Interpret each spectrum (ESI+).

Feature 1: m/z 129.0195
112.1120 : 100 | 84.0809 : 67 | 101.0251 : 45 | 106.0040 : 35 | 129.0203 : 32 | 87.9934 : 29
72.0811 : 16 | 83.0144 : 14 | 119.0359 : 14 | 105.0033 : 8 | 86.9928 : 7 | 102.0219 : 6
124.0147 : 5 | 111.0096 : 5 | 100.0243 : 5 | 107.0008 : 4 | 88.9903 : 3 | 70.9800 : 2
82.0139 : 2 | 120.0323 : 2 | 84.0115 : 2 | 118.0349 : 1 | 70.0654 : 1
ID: Mass differences fit CO to 101.0251, CH2O2 to 83.0144. Retention 0.8 min.

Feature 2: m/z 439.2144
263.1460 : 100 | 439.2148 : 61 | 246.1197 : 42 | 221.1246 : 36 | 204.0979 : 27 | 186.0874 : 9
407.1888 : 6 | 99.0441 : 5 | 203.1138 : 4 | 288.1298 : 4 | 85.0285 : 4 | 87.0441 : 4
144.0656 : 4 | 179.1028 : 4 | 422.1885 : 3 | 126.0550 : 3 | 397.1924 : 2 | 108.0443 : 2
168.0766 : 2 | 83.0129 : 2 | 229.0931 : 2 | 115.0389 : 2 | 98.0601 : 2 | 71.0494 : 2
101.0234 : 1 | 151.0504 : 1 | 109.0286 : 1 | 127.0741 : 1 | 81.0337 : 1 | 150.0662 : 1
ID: Main product ions: 407.1888 C14H27N6O8+, 263.1460 C8H19N6O4+, 246.1197 C8H16N5O4+, 221.1246 C7H17N4O4+, 204.0979 C7H14N3O4+, 186.0874 C7H12N3O3+. C15H31N6O9+; most likely C15H30N6O9 as [M+H]+. No structure assigned. Likely class: Organooxygen compounds. Estimated probability 0.88. Retention 0.8 min.

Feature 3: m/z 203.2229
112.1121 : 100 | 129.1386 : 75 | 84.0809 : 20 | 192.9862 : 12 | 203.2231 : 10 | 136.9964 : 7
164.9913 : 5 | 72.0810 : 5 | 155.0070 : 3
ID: Composition C10H27N4+; not identified further. This scan alone may not settle the call. Much of the strong signal is not assigned to this ion. Retention 0.8 min.

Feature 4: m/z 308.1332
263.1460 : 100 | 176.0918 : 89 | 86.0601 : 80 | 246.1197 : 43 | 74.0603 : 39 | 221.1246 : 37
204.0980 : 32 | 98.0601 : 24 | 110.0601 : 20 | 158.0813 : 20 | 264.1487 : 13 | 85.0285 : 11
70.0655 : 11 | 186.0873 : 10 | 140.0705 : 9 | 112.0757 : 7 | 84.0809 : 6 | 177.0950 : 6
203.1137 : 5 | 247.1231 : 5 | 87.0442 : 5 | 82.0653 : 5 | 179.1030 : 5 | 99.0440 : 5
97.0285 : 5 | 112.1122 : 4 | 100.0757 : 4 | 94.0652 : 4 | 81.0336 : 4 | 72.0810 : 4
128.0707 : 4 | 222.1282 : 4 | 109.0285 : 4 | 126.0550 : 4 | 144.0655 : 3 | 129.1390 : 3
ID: Mass differences fit C5H8O4 to 176.0918. Low-mass fragments fit 98.0601 C5H8NO+, 86.0601 C4H8NO+, 74.0603 C3H8NO+. Retention 0.8 min.

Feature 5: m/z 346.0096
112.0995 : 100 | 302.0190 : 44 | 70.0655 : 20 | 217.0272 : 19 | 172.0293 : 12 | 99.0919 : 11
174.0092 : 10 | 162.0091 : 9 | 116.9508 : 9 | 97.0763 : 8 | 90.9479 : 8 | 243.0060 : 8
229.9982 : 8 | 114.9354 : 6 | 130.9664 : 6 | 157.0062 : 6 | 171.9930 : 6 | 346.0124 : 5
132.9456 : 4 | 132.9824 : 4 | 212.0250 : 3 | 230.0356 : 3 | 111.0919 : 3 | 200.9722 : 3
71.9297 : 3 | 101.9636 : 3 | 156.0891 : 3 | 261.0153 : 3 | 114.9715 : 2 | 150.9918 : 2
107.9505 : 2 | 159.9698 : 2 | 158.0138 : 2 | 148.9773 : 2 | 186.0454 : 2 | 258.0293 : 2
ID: Mass differences fit CO2 to 302.0190. Low-mass fragments fit 99.0919 C5H11N2+, 97.0763 C5H9N2+, 70.0655 C4H8N+. Often a marker: 70.0655 (proline immonium); isomers are possible. Retention 0.6 min.

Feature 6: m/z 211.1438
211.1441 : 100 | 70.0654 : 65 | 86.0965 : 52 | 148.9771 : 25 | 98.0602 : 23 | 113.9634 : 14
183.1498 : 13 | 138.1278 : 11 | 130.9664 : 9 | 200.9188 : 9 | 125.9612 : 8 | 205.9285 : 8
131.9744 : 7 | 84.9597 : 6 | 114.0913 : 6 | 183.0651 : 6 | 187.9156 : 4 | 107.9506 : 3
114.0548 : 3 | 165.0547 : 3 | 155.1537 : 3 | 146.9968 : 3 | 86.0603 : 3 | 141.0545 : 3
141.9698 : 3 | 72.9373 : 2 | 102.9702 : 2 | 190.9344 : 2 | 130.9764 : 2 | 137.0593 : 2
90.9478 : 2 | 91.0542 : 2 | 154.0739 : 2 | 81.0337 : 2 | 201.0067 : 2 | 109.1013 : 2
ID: Mass differences fit CO to 183.1498. Fragment formulas: 98.0602 C5H8NO+, 86.0965 C5H12N+, 70.0654 C4H8N+. [M+H]+ of C11H18N2O2; a weak lead is Cyclo(proline-leucine), CC(C)CC1NC(=O)C2CCCN2C1=O or something close to it. Likely class: Carboxylic acids and derivatives. Estimated probability 0.56. Retention 0.7 min.
Possible structures for C11H18N2O2 [M+H]+ (probability): 56% Cyclo(proline-leucine), CC(C)CC1NC(=O)C2CCCN2C1=O; 44% other

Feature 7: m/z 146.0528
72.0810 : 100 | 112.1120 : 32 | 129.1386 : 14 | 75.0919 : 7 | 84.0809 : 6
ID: Ion formula probably C6H9O4+. The selected precursor is its M+1 isotope peak. Retention 0.8 min.

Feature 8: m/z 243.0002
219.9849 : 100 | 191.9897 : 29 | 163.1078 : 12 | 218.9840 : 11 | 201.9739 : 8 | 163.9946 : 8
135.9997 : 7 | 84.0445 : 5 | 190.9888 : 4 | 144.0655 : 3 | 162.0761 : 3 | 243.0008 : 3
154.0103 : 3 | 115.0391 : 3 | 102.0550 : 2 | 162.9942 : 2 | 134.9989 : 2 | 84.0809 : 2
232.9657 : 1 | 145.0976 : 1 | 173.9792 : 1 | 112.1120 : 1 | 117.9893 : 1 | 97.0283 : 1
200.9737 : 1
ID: Reads as inorganic or metal-containing ion. Estimated probability 0.80. Retention 0.8 min.

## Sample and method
Sample origin: Penicillium
Instrument: Q Exactive
Study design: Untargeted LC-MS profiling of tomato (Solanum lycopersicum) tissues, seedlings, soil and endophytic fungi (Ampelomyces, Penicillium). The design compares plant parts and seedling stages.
Sample: material: fungal Filtrate; method: Scherzo column, positive ESI, Q Exactive; extract: methanol-water (1:1)
Project: Tomato Endophyte Positive Mode
Repository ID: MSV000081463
